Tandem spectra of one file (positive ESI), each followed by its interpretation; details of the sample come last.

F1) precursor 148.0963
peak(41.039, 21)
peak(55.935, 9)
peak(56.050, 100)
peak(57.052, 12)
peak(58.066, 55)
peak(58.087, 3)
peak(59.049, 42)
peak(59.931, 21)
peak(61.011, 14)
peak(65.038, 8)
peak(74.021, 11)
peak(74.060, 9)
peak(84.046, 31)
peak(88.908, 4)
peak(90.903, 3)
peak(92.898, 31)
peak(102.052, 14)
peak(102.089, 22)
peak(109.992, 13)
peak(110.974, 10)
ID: Ion formula C6H14NO3+; adduct and structure open. A better scan would help confirm this. (p = 0.91). Retention time: 1.6 min.

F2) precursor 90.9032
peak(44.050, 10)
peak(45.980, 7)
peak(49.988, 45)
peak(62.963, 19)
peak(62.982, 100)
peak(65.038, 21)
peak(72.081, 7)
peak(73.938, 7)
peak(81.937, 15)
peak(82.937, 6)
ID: Reads as inorganic or metal-containing ion. (p = 0.80). Retention time: 1.6 min.

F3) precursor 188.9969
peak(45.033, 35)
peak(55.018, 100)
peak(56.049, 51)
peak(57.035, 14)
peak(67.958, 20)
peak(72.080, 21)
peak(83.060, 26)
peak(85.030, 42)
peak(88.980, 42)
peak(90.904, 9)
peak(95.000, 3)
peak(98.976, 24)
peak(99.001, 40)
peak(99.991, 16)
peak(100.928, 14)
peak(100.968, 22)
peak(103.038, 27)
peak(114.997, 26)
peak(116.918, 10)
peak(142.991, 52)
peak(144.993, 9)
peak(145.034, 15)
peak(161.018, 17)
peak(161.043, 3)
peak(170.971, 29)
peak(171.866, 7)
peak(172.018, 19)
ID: Mass differences fit CH2O2 to 142.991, C2H2O3 to 114.997. Fragments with one fitting formula: 85.030 C4H5O2+, 55.018 C3H3O+. Retention time: 1.7 min.

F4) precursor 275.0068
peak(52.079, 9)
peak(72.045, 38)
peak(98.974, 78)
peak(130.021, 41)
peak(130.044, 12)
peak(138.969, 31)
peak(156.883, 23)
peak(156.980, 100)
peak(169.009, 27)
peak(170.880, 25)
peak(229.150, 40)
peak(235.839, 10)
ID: Mass differences fit C6H8O6 to 98.974. Fragments with one fitting formula: 72.045 C3H6NO+. Retention time: 1.7 min.

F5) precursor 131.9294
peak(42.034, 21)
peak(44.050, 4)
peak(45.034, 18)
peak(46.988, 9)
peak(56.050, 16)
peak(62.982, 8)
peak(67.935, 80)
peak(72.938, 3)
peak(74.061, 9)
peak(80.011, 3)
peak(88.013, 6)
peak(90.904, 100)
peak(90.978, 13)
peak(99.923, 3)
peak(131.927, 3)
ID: Reads as inorganic or metal-containing ion. (p = 0.80). Retention time: 1.7 min.

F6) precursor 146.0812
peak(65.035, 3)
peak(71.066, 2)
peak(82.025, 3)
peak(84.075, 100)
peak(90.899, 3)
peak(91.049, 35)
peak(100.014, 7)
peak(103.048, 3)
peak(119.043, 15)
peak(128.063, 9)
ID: Best ion formula, uncertain: C6H12NO3+. Some main peaks are unassigned, so the spectrum may be mixed. Retention time: 1.7 min.

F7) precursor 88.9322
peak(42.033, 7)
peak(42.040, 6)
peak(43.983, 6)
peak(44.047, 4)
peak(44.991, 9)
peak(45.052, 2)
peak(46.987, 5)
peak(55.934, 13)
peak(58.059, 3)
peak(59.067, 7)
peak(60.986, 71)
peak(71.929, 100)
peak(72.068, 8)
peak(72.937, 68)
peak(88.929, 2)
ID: Reads as inorganic or metal-containing ion. (p = 0.80). Retention time: 1.9 min.

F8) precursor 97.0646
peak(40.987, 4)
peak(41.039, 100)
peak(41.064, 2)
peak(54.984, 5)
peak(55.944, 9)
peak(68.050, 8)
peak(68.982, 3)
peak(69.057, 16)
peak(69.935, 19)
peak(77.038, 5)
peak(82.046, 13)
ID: Likely formula C6H8O ([M+H]+, ion C6H9O+). (p = 0.74). Retention time: 1.9 min.
Ranked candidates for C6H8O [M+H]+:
  2-Ethylfuran, CCc1ccco1: 25%
  2-cyclohexen-1-one, O=C1C=CCCC1: 3%
  other: 72%

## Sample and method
Species: Homo sapiens
MS platform: 6545 Q-TOF LC/MS
Sample metadata: method: reversed-phase LC; dose: 5 uL injection
Project: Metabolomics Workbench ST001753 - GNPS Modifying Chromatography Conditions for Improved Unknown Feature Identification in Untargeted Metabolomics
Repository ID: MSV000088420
